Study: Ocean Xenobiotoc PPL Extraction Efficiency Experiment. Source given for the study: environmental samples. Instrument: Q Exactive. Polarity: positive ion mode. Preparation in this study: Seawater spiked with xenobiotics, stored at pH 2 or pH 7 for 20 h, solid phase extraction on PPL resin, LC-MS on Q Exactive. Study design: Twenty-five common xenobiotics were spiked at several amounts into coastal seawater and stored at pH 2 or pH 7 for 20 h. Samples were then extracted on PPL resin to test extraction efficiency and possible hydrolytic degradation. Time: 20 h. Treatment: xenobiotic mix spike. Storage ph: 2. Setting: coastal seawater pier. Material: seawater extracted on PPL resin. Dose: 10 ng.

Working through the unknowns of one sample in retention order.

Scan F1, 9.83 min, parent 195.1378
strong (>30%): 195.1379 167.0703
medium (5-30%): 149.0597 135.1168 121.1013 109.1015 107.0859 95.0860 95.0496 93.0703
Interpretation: The ion is C12H19O2+.
Peak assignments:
195.1379 precursor
135.1168 C10H15+ (loss of C2H4O2)
109.1015 C8H13+ (loss of C4H6O2)
107.0859 C8H11+ (loss of C4H8O2)
95.0860 C7H11+ (loss of C5H8O2)
95.0496 C6H7O+ (loss of C6H12O)
93.0703 C7H9+ (loss of C5H10O2)

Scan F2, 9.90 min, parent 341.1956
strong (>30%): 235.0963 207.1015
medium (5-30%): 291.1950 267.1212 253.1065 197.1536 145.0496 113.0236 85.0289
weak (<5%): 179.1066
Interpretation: C18H29O6+; most likely C18H28O6 as [M+H]+. No structure assigned.
Peak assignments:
207.1015 C12H15O3+ (loss of C6H14O3)
197.1536 C12H21O2+ (loss of C6H8O4)
179.1066 C11H15O2+ (loss of C7H14O4)
145.0496 C6H9O4+ (loss of C12H20O2)
113.0236 C5H5O3+
85.0289 C4H5O2+

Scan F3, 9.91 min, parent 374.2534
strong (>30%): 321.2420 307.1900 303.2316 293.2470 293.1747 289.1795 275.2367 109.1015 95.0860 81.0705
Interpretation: C19H36NO6+; most likely C19H32O6 as [M+NH4]+. No structure assigned.
Peak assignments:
293.1747 C17H25O4+ (loss of C2H11NO2)
289.1795 C18H25O3+ (loss of CH11NO3)
109.1015 C8H13+
95.0860 C7H11+
81.0705 C6H9+
